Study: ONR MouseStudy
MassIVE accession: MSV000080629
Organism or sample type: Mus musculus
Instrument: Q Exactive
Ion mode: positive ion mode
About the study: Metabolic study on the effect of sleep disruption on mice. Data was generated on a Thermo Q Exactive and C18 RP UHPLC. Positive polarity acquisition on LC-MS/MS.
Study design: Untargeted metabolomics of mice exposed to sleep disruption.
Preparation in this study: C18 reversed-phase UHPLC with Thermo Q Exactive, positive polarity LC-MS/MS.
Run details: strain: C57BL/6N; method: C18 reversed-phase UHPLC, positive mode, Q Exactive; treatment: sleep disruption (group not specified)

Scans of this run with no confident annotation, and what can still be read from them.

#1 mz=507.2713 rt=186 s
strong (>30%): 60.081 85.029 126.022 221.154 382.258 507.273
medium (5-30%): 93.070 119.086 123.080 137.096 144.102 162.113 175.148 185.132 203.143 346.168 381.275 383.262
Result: C23H43N2O8S+; most likely C23H42N2O8S as [M+H]+. No structure assigned. (p = 0.78).
Peaks: m/z 507.273 precursor; m/z 382.258 C21H36NO5+ loss of C2H7NO3S; m/z 381.275 C21H37N2O4+ loss of C2H6O4S; m/z 346.168 C16H28NO5S+ loss of C7H15NO3; m/z 221.154 C14H21O2+; m/z 203.143 C14H19O+; m/z 185.132 C14H17+; m/z 175.148 C13H19+; m/z 162.113 C7H16NO3+; m/z 144.102 C7H14NO2+; m/z 137.096 C9H13O+; m/z 126.022 C2H8NO3S+; m/z 123.080 C8H11O+; m/z 119.086 C9H11+; m/z 93.070 C7H9+; m/z 85.029 C4H5O2+; m/z 60.081 C3H10N+
Candidates for C23H42N2O8S [M+H]+, with the chance of each: 0.11 C[N+](C)(C)CC(CC(=O)[O-])OC(=O)CCCCCCCC=CCCCC(=O)NCCS(=O)(=O)O (in silico); 0.89 something else

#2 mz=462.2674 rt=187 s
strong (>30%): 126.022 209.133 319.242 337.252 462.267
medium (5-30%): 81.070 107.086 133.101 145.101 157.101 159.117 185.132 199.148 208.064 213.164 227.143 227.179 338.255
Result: Best ion formula, uncertain: C26H40NO4S+. (p = 0.64).
Peaks: m/z 462.267 precursor; m/z 337.252 C24H33O+ loss of C2H7NO3S; m/z 319.242 C24H31+ loss of C2H9NO4S; m/z 227.179 C17H23+; m/z 227.143 C16H19O+; m/z 213.164 C16H21+; m/z 209.133 C16H17+; m/z 208.064 C7H14NO4S+; m/z 199.148 C15H19+; m/z 185.132 C14H17+; m/z 159.117 C12H15+; m/z 157.101 C12H13+; m/z 145.101 C11H13+; m/z 133.101 C10H13+; m/z 126.022 C2H8NO3S+; m/z 107.086 C8H11+; m/z 81.070 C6H9+

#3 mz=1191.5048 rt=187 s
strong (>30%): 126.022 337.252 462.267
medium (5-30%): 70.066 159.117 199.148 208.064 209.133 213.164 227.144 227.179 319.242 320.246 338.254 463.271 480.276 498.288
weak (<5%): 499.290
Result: By mass alone: 159.117 C12H15+, 70.066 C4H8N+. No formula scored well. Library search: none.

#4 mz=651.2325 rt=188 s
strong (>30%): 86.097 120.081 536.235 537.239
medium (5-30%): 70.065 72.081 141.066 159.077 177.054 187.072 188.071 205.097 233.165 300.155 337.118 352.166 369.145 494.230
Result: By mass alone: 141.066 C6H9N2O2+, 120.081 C8H10N+, 86.097 C5H12N+, 72.081 C4H10N+, 70.065 C4H8N+. No formula scored well. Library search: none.

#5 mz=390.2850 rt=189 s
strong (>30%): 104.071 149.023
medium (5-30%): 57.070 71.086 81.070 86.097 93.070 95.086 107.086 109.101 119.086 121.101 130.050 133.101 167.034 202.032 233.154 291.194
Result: Best ion formula, uncertain: C20H40NO6+. A better scan would help confirm this. (p = 0.66).
Peaks: m/z 291.194 C18H27O3+ loss of C2H13NO3; m/z 167.034 C8H7O4+; m/z 149.023 C8H5O3+; m/z 133.101 C10H13+; m/z 121.101 C9H13+; m/z 119.086 C9H11+; m/z 109.101 C8H13+; m/z 107.086 C8H11+; m/z 95.086 C7H11+; m/z 93.070 C7H9+; m/z 81.070 C6H9+; m/z 71.086 C5H11+; m/z 57.070 C4H9+

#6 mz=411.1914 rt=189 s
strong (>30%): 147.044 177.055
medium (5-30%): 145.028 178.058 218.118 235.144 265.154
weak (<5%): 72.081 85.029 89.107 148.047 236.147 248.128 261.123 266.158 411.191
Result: Likely COc1cc(C=CC(=O)NCCCCNC(=O)C=Cc2ccc(O)cc2)ccc1O (C23H26N2O5, [M+H]+). Class: Cinnamic acids and derivatives. (p = 0.72).
Peaks: m/z 411.191 precursor; m/z 265.154 C14H21N2O3+ loss of C9H6O2; m/z 235.144 C13H19N2O2+ from *NCCCCNC(=O)C=Cc1ccc(O)cc1; m/z 218.118 C13H16NO2+ from *CCCCNC(=O)C=Cc1ccc(O)cc1; m/z 177.055 C10H9O3+ feruloyl acylium; m/z 147.044 C9H7O2+ coumaroyl acylium; m/z 145.028 C9H5O2+
Candidates for C23H26N2O5 [M+H]+, with the chance of each: 0.72 COc1cc(C=CC(=O)NCCCCNC(=O)C=Cc2ccc(O)cc2)ccc1O; 0.04 Coumaroyl feruloylputrescine, COc1cc(C=CC(=O)N(CCCCN)C(=O)C=Cc2ccc(O)cc2)ccc1O; 0.24 something else

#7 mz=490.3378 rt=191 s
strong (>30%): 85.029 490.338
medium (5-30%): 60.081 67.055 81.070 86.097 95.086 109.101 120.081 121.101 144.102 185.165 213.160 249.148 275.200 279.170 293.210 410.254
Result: Tentatively the lipid CAR 18:1;O4 (C25H47NO8, [M+H]+). (p = 0.86).
Peaks: m/z 490.338 precursor; m/z 410.254 C22H36NO6+ loss of C3H12O2; m/z 249.148 C15H21O3+; m/z 144.102 C7H14NO2+; m/z 121.101 C9H13+; m/z 120.081 C8H10N+; m/z 109.101 C8H13+; m/z 95.086 C7H11+; m/z 86.097 C5H12N+; m/z 85.029 C4H5O2+; m/z 81.070 C6H9+; m/z 67.055 C5H7+; m/z 60.081 C3H10N+

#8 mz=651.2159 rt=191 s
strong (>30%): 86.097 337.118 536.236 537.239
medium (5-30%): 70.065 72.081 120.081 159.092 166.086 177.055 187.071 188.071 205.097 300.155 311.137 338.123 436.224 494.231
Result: By mass alone: 159.092 C10H11N2+, 120.081 C8H10N+, 86.097 C5H12N+, 72.081 C4H10N+, 70.065 C4H8N+. No formula scored well. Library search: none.
